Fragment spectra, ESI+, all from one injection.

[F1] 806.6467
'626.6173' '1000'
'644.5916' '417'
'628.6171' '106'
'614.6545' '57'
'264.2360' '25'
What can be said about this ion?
Composition C48H88NO8+; not identified further. This scan alone may not settle the call. (p = 0.92). Retention time: 3478 s.
Peak formulas, by exact mass: 628.6171 C43H80O2+•

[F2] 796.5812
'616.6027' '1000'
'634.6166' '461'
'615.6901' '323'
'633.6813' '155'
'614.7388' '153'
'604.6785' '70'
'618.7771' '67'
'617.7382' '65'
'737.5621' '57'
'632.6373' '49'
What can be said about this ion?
Best ion formula, uncertain: C45H83NO8P+. (p = 0.50). Retention time: 3524 s.
Peak formulas, by exact mass: 616.6027 C41H78NO2+

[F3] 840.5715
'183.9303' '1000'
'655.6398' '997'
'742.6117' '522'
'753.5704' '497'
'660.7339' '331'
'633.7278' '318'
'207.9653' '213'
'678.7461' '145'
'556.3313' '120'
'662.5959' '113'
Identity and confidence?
Best ion formula, uncertain: C46H83NO10P+. Retention time: 3548 s.

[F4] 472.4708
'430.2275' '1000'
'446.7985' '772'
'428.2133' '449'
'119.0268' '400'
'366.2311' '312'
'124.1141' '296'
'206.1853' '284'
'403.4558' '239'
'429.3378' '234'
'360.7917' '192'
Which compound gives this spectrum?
Best ion formula, uncertain: C29H62NO3+. This scan alone may not settle the call. Retention time: 3555 s.

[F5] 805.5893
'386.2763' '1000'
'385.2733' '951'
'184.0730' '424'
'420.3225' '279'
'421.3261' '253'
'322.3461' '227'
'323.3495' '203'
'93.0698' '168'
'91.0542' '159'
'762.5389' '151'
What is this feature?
Best ion formula, uncertain: C47H83NO7P+. What was isolated is the M+1 isotope of that ion. (p = 0.70). Retention time: 3572 s.

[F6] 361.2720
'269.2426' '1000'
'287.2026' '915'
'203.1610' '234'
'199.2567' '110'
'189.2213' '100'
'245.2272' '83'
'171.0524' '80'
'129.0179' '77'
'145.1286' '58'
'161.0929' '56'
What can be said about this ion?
Best ion formula, uncertain: C23H37O3+. Much of the strong signal is not assigned to this ion. Retention time: 3690 s.

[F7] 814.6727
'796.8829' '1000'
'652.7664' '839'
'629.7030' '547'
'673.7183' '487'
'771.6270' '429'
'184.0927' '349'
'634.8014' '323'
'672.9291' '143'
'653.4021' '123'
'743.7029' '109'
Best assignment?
Best ion formula, uncertain: C47H92NO9+. Another ion of the same compound would help confirm this. Much of the strong signal is not assigned to this ion. Retention time: 3701 s.

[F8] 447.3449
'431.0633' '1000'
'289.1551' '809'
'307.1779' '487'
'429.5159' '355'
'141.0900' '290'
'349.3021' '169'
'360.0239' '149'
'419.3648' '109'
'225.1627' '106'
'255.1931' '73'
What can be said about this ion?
Best ion formula, uncertain: C28H47O4+. Much of the strong signal is not assigned to this ion. Retention time: 3753 s.

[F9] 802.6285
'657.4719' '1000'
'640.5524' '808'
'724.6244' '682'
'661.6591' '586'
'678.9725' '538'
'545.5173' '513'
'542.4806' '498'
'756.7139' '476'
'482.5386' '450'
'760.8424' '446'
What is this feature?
Composition C45H89NO8P+; not identified further. This scan alone may not settle the call. Retention time: 3779 s.

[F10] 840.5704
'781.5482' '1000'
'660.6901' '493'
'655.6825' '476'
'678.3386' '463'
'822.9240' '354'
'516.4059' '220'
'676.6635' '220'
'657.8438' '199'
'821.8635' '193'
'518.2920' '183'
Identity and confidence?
Best ion formula, uncertain: C46H83NO10P+. Retention time: 3779 s.

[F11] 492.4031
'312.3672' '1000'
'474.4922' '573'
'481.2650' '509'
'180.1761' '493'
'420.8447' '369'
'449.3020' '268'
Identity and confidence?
Best ion formula, uncertain: C30H54NO4+. This scan alone may not settle the call. Retention time: 3843 s.

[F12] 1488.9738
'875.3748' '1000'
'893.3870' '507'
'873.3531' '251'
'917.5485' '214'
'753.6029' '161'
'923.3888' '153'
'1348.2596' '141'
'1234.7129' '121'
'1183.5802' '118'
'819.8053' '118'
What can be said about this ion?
Best ion formula, uncertain: C81H145NNaO17P2+. Another ion of the same compound would help confirm this. Much of the strong signal is not assigned to this ion. Retention time: 3846 s.

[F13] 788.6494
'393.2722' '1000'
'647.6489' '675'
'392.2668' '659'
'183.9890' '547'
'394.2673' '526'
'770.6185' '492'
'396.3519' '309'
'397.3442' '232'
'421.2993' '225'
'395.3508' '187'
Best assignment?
Best ion formula, uncertain: C45H91NO7P+. Retention time: 3856 s.

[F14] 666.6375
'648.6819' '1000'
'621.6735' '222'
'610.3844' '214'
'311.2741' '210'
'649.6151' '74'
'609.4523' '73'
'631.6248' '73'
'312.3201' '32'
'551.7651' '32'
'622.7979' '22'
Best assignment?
Best ion formula, uncertain: C42H84NO4+. Much of the strong signal is not assigned to this ion. Retention time: 3883 s.

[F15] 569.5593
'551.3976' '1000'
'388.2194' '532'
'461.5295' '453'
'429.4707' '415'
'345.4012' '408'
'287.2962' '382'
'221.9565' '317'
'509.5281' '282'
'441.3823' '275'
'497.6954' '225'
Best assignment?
Best ion formula, uncertain: C35H73N2O3+. Another ion of the same compound would help confirm this. Retention time: 3900 s.

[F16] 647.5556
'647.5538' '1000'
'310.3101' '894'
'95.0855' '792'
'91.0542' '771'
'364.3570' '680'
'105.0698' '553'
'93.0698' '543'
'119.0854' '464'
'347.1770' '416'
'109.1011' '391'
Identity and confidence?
Fragments with one fitting formula: 119.0854 C9H11+, 109.1011 C8H13+, 105.0698 C8H9+, 95.0855 C7H11+, 93.0698 C7H9+, 91.0542 C7H7+. Retention time: 3912 s.

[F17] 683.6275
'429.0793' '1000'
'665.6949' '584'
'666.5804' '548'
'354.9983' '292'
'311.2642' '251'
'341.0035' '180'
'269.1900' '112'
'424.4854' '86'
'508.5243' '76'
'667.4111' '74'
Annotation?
Best ion formula, uncertain: C41H83N2O5+. Another ion of the same compound would help confirm this. Much of the strong signal is not assigned to this ion. Retention time: 3915 s.

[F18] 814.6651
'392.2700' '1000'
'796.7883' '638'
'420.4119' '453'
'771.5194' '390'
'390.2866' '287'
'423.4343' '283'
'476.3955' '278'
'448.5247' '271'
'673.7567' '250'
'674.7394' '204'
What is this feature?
Best ion formula, uncertain: C47H93NO7P+. Retention time: 3976 s.

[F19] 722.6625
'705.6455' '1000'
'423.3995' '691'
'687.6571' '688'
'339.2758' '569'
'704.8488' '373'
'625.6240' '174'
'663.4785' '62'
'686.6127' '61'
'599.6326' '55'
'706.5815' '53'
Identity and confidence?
Composition C45H88NO5+; not identified further. This scan alone may not settle the call. Retention time: 4018 s.

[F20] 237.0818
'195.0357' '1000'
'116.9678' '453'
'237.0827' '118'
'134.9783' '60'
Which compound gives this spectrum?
Reads as calcium adduct ion (CaC8H21O3S+). (p = 0.93). Retention time: 4023 s.

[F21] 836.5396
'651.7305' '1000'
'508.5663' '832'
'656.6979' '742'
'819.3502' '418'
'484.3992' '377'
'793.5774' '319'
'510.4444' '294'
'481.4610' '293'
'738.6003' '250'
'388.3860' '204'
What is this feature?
Best ion formula, uncertain: C46H79NO10P+. Retention time: 4098 s.

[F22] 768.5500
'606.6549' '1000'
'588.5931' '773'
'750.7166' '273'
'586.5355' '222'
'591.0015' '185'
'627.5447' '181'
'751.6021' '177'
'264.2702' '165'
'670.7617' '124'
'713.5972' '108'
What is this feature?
Best ion formula, uncertain: C43H79NO8P+. Retention time: 4122 s.

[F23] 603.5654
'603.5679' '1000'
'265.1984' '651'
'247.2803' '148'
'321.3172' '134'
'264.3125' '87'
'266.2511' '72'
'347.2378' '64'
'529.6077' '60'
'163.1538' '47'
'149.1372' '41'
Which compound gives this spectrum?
Best ion formula, uncertain: C38H76NaO3+. Another ion of the same compound would help confirm this. Retention time: 4138 s.

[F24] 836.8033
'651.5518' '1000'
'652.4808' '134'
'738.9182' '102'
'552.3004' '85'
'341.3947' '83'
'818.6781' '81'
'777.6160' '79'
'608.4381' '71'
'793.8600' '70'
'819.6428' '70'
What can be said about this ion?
Best ion formula, uncertain: C53H106NO5+. This scan alone may not settle the call. Retention time: 4229 s.

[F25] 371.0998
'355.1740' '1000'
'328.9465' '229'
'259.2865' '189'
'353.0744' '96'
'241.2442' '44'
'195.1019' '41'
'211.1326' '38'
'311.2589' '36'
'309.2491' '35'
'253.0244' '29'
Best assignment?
Likely siloxane background ion. This scan alone may not settle the call. (p = 0.93). Retention time: 4259 s.

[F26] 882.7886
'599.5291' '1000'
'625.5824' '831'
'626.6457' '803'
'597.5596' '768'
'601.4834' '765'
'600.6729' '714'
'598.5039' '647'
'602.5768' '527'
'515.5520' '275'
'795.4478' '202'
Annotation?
Best ion formula, uncertain: C57H104NO5+. (p = 0.53). Retention time: 4302 s.
Peak formulas, by exact mass: 597.5596 C41H73O2+ | 599.5291 C39H69NO3+• | 601.4834 C38H65O5+ | 602.5768 C44H74+• | 626.6457 C40H84NO3+

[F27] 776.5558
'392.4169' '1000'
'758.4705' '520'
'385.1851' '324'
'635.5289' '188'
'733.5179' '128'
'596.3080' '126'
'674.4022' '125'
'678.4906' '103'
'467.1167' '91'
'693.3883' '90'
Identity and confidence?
Best ion formula, uncertain: C45H79NO7P+. Retention time: 4318 s.

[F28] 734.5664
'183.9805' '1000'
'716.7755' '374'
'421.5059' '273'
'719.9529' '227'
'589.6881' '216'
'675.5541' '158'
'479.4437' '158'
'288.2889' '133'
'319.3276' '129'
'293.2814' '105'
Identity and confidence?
Composition C40H81NO8P+; not identified further. This scan alone may not settle the call. Retention time: 4364 s.

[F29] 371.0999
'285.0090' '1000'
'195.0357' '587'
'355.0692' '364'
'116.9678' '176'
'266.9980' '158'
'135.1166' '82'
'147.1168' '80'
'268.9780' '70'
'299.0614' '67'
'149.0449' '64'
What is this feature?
Likely siloxane background ion. (p = 0.95). Retention time: 4469 s.

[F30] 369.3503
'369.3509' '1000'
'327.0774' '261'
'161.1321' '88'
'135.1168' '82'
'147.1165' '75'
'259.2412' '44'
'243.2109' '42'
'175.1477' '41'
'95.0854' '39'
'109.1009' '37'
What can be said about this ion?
Composition C27H45+; not identified further. Likely class: Steroids and steroid derivatives. (p = 1.00). Retention time: 4582 s.
Peak formulas, by exact mass: 95.0854 C7H11+ | 109.1009 C8H13+ | 135.1168 C10H15+ | 147.1165 C11H15+ | 161.1321 C12H17+ | 175.1477 C13H19+ | 243.2109 C18H27+ | 259.2412 C19H31+ | 369.3509 C27H45+ (precursor)

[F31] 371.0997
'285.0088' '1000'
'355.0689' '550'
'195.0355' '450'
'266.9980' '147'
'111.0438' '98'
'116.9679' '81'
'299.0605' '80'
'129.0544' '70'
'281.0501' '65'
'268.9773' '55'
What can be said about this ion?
Likely siloxane background ion. (p = 0.95). Retention time: 4602 s.

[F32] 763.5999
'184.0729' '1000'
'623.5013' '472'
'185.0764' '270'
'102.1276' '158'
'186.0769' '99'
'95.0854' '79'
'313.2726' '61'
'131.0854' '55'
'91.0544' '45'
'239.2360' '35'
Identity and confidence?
Fragments with one fitting formula: 131.0854 C10H11+, 102.1276 C6H16N+, 95.0854 C7H11+. Retention time: 4607 s.

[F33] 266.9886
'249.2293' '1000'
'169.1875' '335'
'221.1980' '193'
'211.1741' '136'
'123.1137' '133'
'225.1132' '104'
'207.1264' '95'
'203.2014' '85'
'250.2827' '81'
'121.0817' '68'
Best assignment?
Likely inorganic or metal-containing ion. This scan alone may not settle the call. (p = 0.78). Retention time: 4619 s.

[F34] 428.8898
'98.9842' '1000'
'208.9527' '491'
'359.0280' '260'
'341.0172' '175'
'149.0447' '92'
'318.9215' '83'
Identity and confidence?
Composition C9H16Cl6O4P+; not identified further. Retention time: 4667 s.

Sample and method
Species: Mus musculus
Acquired on: LTQ Orbitrap Velos
Study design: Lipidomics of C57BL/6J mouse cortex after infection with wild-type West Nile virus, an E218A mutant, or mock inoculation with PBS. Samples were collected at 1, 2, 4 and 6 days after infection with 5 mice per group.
Sample: treatment: mock (PBS); material: brain cortex; strain: C57BL/6J; extract: MPLEx chloroform/methanol, lipid phase; time: 6 days; method: LC-MS/MS lipidomics, positive mode, C18 150 mm
Title: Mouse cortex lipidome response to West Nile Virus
Keywords: omics, lipidomics, WNV
